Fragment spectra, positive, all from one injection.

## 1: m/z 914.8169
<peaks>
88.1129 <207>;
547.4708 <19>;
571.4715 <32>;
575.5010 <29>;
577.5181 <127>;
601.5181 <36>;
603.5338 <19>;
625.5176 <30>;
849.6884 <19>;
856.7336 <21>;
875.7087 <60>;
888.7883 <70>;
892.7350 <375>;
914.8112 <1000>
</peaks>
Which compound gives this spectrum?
Best ion formula, uncertain: C58H108NO6+. Retention time: 597 s.

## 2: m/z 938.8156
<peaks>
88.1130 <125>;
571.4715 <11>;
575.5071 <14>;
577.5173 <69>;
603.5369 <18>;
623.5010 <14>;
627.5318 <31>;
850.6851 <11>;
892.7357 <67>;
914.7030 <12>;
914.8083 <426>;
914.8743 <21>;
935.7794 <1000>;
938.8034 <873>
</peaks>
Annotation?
Best ion formula, uncertain: C60H108NO6+. Retention time: 598 s.

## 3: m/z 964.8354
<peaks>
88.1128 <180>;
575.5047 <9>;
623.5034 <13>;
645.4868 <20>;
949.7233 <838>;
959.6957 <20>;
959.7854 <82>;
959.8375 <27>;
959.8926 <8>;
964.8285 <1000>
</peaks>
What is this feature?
Best ion formula, uncertain: C62H110NO6+. This scan alone may not settle the call. Retention time: 598 s.

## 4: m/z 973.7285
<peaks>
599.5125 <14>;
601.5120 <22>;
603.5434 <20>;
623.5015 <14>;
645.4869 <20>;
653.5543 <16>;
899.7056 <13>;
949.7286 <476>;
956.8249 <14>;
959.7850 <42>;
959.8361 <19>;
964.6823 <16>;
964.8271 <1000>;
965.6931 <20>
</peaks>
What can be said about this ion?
Composition C63H98NaO6+; not identified further. Another ion of the same compound would help confirm this. Retention time: 598 s.

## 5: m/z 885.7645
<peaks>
59.0626 <112>;
521.4585 <72> "C33H61O4+";
547.4724 <214>;
549.4868 <47>;
569.4562 <55>;
571.4735 <86> "C37H63O4+";
573.4874 <36>;
575.5035 <68>;
597.4887 <54>;
601.5193 <152>;
623.5009 <55> "C36H67N2O6+";
851.7117 <91>;
868.7405 <693> "C55H98NO6+ (NH3 lost)";
885.7666 <1000> "precursor"
</peaks>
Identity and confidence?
Best ion formula, uncertain: C55H101N2O6+. Retention time: 600 s.

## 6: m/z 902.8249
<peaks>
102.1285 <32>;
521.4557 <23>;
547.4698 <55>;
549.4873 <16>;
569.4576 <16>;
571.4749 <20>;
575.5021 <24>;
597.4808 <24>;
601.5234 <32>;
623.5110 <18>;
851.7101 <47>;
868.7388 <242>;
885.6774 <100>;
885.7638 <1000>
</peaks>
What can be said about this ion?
Best ion formula, uncertain: C57H108NO6+. This scan alone may not settle the call. Much of the strong signal is not assigned to this ion. Retention time: 600 s.

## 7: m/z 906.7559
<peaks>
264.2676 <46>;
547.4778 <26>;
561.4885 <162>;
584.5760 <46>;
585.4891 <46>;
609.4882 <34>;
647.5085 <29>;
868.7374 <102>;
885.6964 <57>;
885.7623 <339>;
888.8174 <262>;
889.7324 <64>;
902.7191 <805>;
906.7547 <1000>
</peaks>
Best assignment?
Best ion formula, uncertain: C58H100NO6+. Much of the strong signal is not assigned to this ion. Retention time: 600 s.

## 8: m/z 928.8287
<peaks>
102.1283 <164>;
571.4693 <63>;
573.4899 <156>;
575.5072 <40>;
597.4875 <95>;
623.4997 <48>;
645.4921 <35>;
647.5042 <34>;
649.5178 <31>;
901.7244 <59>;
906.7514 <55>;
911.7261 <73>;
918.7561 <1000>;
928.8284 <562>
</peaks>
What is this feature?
Best ion formula, uncertain: C59H110NO6+. Retention time: 600 s.

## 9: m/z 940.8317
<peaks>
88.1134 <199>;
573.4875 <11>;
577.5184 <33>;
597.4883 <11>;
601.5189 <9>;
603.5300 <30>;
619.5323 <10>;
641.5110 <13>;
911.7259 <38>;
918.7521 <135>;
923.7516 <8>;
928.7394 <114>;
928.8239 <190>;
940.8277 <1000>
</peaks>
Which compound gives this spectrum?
Best ion formula, uncertain: C60H110NO6+. Retention time: 600 s.

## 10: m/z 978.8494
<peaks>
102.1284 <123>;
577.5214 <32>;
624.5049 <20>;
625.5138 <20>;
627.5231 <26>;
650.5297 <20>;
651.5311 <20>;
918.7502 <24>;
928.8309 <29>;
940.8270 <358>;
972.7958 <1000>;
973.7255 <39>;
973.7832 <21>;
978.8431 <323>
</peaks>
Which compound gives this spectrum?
Best ion formula, uncertain: C63H112NO6+. Much of the strong signal is not assigned to this ion. Retention time: 601 s.

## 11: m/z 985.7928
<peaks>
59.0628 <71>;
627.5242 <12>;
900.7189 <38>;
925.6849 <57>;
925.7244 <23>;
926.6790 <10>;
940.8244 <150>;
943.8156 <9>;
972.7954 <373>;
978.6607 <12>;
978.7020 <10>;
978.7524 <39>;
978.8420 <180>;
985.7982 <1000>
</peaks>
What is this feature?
Best ion formula, uncertain: C63H105N2O6+. Another ion of the same compound would help confirm this. Retention time: 601 s.

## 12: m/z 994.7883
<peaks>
337.2736 <33> "C21H37O3+";
573.4865 <105> "C37H65O4+";
575.5014 <16> "C37H67O4+";
599.5029 <288> "C39H67O4+";
601.5160 <38> "C39H69O4+";
621.4853 <22> "C41H65O4+";
623.5024 <157> "C41H67O4+";
647.5044 <75> "C43H67O4+";
649.5187 <124> "C43H69O4+";
673.5176 <82> "C45H69O4+";
903.7426 <55> "C59H99O6+ (C6H5N lost)";
920.7682 <112>;
977.7564 <32> "C65H101O6+ (NH3 lost)";
994.7852 <1000> "precursor"
</peaks>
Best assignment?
Best ion formula, uncertain: C65H104NO6+. Class: Glycerolipids. Retention time: 604 s.

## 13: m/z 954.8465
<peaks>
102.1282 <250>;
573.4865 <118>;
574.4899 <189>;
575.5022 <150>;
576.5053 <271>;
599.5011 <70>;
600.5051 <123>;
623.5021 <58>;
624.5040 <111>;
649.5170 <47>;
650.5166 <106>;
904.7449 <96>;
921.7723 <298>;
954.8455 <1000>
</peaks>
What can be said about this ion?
Best ion formula, uncertain: C61H112NO6+. This scan alone may not settle the call. Retention time: 606 s.

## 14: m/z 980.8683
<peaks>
102.1287 <177>;
291.2325 <8>;
561.4885 <9>;
587.5033 <86> "C38H67O4+";
599.5007 <8>;
601.5189 <19> "C39H69O4+";
609.4860 <7>;
611.5019 <19> "C40H67O4+";
623.5039 <23> "C41H67O4+";
655.4896 <10>;
891.7433 <28>;
908.7694 <284> "C58H102NO6+ (C5H12 lost)";
963.7291 <80>;
980.8602 <1000> "precursor"
</peaks>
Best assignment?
Best ion formula, uncertain: C63H114NO6+. Retention time: 608 s.

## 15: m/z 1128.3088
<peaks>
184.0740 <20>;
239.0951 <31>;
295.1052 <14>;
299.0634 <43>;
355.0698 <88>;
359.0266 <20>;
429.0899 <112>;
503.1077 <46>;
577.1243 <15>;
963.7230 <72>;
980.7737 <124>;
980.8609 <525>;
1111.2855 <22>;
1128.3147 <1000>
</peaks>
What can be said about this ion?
Likely siloxane background ion. This scan alone may not settle the call. Retention time: 609 s.

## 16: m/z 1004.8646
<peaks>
203.1791 <48> "C15H23+";
269.2244 <46> "C20H29+";
287.2368 <33>;
339.2877 <173> "C21H39O3+";
361.2735 <25>;
599.4998 <87> "C39H67O4+";
601.5175 <294> "C39H69O4+";
623.4996 <113> "C41H67O4+";
625.5161 <1000> "C41H69O4+";
647.5010 <183> "C43H67O4+";
649.5157 <110> "C43H69O4+";
929.7596 <134>;
946.7838 <409> "C61H104NO6+ (C4H10 lost)";
1004.8602 <148> "precursor"
</peaks>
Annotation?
Best ion formula, uncertain: C65H114NO6+. Class: Glycerolipids. Retention time: 611 s.

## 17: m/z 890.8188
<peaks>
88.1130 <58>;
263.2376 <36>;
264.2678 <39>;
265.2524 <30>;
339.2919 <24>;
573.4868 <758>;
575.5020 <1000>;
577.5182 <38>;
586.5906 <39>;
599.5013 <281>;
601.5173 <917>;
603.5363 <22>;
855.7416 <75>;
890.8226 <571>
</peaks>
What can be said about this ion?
Best ion formula, uncertain: C56H108NO6+. Retention time: 612 s.

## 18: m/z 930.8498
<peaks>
74.0982 <12>;
88.1130 <11>;
102.1287 <167>;
264.2671 <14>;
601.5185 <10>;
603.5338 <14>;
612.6077 <29>;
648.6321 <9>;
912.8665 <24>;
913.7291 <19>;
916.8278 <792> "C58H110NO6+ (CH2 lost)";
930.8387 <1000> "precursor"
</peaks>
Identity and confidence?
Best ion formula, uncertain: C59H112NO6+. Retention time: 615 s.

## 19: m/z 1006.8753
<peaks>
102.1286 <131>;
942.8469 <1000> "C60H112NO6+ (C5H4 lost)";
1006.8773 <580> "precursor"
</peaks>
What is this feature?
Best ion formula, uncertain: C65H116NO6+. This scan alone may not settle the call. Retention time: 616 s.

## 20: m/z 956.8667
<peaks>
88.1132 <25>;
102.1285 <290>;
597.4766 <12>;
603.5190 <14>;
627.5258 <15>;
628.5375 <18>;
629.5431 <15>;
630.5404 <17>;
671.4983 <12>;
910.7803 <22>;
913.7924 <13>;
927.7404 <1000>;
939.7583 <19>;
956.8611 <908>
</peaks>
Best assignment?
Best ion formula, uncertain: C61H114NO6+. Retention time: 619 s.

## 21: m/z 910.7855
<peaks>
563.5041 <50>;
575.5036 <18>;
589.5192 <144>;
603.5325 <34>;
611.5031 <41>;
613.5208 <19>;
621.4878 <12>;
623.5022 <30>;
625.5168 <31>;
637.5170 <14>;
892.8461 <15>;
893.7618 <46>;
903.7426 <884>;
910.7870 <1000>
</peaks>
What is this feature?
Composition C58H104NO6+; not identified further. Retention time: 620 s.

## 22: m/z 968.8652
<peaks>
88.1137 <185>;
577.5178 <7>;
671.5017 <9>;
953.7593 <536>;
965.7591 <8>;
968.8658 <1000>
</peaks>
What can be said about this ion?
Best ion formula, uncertain: C62H114NO6+. This scan alone may not settle the call. Retention time: 621 s.

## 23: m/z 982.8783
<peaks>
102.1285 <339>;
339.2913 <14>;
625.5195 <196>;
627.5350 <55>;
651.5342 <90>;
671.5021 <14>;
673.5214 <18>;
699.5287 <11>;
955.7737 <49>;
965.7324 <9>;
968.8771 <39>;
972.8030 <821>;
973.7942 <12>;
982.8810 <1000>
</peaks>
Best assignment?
Best ion formula, uncertain: C63H116NO6+. Retention time: 622 s.

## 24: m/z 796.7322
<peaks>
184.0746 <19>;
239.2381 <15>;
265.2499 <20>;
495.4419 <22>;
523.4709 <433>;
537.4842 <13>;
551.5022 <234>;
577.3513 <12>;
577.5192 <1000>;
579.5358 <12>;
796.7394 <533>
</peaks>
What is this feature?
Best ion formula, uncertain: C49H98NO6+. Retention time: 622 s.

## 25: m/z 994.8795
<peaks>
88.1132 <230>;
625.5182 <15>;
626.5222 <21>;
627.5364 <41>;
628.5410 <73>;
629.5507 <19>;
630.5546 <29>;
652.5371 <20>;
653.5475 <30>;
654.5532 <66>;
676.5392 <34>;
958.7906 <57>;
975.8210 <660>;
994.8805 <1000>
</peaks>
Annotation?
Best ion formula, uncertain: C64H116NO6+. Retention time: 624 s.

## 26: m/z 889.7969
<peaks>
59.0631 <195>;
550.4911 <103>;
551.4962 <182>;
552.4993 <241> "C34H66NO4+";
553.5003 <139>;
576.5065 <102>;
577.5099 <297>;
578.5139 <409> "C36H68NO4+";
579.5192 <299>;
580.5286 <171> "C36H70NO4+";
606.5428 <65> "C38H72NO4+";
851.7831 <394> "C52H103N2O6+ (C3H2 lost)";
852.7813 <1000>;
889.7964 <937> "precursor"
</peaks>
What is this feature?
Composition C55H105N2O6+; not identified further. Another ion of the same compound would help confirm this. Retention time: 625 s.

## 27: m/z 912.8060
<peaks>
575.5052 <39> "C37H67O4+";
589.5208 <54> "C38H69O4+";
601.5197 <36> "C39H69O4+";
610.8755 <34>;
613.5193 <81> "C40H69O4+";
615.5344 <96> "C40H71O4+";
627.5371 <46> "C41H71O4+";
639.5347 <40> "C42H71O4+";
851.7778 <41>;
852.7819 <96> "C56H102NO4+ (C2H4O2 lost)";
889.7921 <210>;
894.8615 <69>;
895.7777 <83> "C58H103O6+ (NH3 lost)";
912.8036 <1000> "precursor"
</peaks>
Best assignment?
Composition C58H106NO6+; not identified further. Retention time: 625 s.

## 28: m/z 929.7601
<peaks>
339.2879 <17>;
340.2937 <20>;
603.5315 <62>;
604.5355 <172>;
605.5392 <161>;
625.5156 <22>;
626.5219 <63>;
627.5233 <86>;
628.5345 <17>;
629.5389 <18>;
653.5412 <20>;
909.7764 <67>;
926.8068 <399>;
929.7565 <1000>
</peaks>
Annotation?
Composition C59H102NaO6+; not identified further. Another ion of the same compound would help confirm this. Retention time: 626 s.

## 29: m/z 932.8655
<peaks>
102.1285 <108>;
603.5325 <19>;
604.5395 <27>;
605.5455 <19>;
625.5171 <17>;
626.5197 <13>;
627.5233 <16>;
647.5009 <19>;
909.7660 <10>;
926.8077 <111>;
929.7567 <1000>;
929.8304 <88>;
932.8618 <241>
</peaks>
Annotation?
Best ion formula, uncertain: C59H114NO6+. This scan alone may not settle the call. Much of the strong signal is not assigned to this ion. Retention time: 626 s.

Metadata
Organism or sample type: Mus musculus
Preparation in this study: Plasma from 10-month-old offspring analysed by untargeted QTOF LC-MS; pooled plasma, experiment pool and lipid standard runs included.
This injection: time: 10 months; material: plasma; treatment: maternal Mediterranean diet plus BPA
Dataset: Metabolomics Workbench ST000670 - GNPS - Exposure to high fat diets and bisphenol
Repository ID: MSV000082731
